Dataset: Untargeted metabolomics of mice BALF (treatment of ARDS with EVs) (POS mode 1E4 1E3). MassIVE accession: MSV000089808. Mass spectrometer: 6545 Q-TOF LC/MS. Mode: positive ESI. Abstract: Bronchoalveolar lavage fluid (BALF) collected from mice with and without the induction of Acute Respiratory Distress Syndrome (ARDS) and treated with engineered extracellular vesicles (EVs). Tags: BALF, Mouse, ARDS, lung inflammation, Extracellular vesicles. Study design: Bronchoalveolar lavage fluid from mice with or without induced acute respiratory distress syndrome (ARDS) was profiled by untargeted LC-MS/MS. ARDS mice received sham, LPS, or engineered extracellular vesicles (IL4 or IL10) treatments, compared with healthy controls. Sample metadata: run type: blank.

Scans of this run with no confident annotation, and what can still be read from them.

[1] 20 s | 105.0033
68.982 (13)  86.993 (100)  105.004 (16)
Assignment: Probably not a sample metabolite as such: magnesium adduct ion, MgCH5O4+.

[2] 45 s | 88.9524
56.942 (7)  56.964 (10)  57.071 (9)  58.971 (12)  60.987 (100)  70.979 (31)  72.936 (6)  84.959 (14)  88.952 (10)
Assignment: Reads as inorganic or metal-containing ion.

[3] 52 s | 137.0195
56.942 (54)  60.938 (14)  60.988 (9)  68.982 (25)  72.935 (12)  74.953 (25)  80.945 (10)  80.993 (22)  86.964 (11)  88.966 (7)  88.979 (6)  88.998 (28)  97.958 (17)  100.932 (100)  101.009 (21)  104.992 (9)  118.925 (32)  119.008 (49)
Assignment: Reads as inorganic or metal-containing ion.

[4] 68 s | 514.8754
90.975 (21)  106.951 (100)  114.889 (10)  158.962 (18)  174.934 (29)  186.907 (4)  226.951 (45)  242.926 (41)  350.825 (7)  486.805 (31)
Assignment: Reads as inorganic or metal-containing ion.

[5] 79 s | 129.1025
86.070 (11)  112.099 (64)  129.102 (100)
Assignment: Likely formula C6H12N2O ([M+H]+, ion C6H13N2O+).

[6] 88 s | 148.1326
56.050 (8)[C3H6N+]  59.049 (30)[C3H7O+]  72.080 (99)[C4H10N+]  80.948 (5)  81.071 (21)[C6H9+]  83.087 (6)[C6H11+]  85.088 (7)  88.074 (6)  112.112 (43)[C7H14N+]  130.123 (100)[C7H16NO+]  148.132 (100)[C7H18NO2+ (precursor)]
Assignment: Tentatively 1-[2-hydroxypropyl(methyl)amino]propan-2-ol, CC(O)CN(C)CC(C)O (C7H17NO2, [M+H]+).
Structure candidates for C7H17NO2 [M+H]+, most likely first: 1-[2-hydroxypropyl(methyl)amino]propan-2-ol, CC(O)CN(C)CC(C)O: 0.56 | none of these: 0.44

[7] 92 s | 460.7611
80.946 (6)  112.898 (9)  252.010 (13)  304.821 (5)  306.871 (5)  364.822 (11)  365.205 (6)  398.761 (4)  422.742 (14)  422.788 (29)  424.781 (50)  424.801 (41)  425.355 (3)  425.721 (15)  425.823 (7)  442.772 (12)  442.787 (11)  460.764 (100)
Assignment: Precursor loses H2O + NH3 to 425.721, HCl to 424.781.

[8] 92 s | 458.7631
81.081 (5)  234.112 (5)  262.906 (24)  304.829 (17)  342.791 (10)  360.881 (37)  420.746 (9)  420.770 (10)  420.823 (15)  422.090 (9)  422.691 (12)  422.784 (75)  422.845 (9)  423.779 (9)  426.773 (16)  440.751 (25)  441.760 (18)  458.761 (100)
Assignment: Precursor loses H2O to 440.751, HCl to 422.784.
